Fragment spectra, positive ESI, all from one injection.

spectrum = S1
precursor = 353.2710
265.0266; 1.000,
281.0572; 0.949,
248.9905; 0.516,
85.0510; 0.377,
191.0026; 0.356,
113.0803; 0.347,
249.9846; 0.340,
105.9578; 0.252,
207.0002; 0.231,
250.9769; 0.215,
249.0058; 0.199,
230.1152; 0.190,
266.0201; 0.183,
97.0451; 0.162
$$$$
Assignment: Tentative composition C21H37O4+. A better scan would help confirm this. Much of the strong signal is not assigned to this ion. Eluted at 562 s.

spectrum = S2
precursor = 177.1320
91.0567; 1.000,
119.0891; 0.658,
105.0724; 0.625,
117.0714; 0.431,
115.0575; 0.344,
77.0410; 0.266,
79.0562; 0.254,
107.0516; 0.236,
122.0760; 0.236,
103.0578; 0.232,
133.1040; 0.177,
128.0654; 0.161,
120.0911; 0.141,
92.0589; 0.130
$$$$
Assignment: No confident match or formula. Eluted at 570 s.

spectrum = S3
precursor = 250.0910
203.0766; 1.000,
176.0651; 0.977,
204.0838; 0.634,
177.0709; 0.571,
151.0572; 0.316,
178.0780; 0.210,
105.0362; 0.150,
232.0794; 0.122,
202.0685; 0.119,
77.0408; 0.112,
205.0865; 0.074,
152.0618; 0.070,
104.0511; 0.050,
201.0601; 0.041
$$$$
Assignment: Mass differences fit H2O to 232.0794, CH2O2 to 204.0838. Eluted at 576 s.

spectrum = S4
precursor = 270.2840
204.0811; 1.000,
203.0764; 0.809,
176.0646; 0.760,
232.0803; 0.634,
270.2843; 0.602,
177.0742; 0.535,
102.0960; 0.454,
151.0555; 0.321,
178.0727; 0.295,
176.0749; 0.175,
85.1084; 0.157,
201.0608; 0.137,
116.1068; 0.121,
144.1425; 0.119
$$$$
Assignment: No annotation. Eluted at 580 s.

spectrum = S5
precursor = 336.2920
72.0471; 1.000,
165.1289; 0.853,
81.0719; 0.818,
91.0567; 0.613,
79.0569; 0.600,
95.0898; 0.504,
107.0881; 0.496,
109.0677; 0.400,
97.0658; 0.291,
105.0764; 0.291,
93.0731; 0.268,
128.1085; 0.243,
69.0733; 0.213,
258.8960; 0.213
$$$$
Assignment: Composition C21H38NO2+; not identified further. Much of the strong signal is not assigned to this ion. Eluted at 590 s.

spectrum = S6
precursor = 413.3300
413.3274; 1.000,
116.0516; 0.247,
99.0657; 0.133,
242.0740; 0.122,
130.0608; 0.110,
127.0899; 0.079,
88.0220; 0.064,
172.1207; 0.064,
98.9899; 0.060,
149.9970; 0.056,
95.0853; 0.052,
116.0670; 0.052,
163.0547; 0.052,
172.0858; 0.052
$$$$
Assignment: No annotation. Eluted at 600 s.

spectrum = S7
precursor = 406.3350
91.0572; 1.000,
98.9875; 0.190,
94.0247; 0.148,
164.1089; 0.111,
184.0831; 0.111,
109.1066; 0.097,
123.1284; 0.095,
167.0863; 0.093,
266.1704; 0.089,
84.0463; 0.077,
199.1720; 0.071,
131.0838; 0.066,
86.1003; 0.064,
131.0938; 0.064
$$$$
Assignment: Composition C25H44NO3+; not identified further. Much of the strong signal is not assigned to this ion. Eluted at 618 s.

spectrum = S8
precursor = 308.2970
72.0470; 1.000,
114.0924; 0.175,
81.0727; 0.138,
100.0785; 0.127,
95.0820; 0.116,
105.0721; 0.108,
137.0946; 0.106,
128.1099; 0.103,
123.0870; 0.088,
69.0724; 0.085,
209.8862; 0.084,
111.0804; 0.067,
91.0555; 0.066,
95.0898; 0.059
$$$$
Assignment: Tentative composition C20H38NO+. Much of the strong signal is not assigned to this ion. Eluted at 620 s.

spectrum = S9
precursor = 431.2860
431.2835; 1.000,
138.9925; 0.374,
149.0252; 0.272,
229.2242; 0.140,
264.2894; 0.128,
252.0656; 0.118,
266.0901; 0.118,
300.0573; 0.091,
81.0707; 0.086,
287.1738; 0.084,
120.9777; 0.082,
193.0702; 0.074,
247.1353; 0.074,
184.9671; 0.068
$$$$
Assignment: By mass alone: 81.0707 C6H9+. Eluted at 626 s.

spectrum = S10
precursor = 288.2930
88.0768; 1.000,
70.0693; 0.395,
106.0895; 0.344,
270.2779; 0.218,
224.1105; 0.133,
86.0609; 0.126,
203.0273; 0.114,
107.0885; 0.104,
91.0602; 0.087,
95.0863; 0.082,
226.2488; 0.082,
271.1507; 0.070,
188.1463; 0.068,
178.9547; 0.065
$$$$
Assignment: By mass alone: 88.0768 C4H10NO+, 86.0609 C4H8NO+. Eluted at 630 s.

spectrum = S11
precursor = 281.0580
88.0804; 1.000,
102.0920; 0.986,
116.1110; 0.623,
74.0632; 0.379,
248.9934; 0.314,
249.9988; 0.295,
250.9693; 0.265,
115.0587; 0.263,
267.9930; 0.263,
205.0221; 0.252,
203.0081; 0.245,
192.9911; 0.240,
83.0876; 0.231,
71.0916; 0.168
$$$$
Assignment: No annotation. Eluted at 664 s.

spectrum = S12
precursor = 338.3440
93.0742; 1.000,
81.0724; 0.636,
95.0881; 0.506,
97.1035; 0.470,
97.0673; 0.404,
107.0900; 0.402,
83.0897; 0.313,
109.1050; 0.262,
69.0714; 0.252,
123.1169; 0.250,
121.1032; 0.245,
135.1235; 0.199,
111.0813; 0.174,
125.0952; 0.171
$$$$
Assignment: Likely formula C22H43NO ([M+H]+, ion C22H44NO+). Much of the strong signal is not assigned to this ion. Eluted at 672 s.

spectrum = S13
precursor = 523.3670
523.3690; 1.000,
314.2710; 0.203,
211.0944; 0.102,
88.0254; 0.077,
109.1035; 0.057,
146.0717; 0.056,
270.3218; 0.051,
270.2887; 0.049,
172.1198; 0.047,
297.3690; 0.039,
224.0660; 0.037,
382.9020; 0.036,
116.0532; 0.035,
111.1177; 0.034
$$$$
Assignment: Tentative composition C30H51O7+. A better scan would help confirm this. Eluted at 673 s.

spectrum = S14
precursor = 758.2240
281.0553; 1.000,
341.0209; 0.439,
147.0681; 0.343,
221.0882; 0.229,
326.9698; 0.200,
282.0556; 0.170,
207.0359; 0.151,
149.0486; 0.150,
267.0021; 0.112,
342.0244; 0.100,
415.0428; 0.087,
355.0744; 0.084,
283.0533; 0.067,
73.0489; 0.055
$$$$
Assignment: Likely siloxane background ion. Eluted at 699 s.

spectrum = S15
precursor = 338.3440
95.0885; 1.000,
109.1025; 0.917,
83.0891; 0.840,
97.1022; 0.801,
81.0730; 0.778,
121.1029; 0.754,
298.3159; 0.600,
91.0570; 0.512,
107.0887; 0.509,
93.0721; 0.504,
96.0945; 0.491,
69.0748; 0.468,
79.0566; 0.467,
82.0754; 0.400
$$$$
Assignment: Composition C22H44NO+; not identified further. Much of the strong signal is not assigned to this ion. Eluted at 701 s.

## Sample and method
Acquired on: Xevo G2 Q-Tof
Preparation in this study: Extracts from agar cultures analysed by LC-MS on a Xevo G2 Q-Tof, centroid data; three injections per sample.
Run type: medium control
Medium: PDA
Project: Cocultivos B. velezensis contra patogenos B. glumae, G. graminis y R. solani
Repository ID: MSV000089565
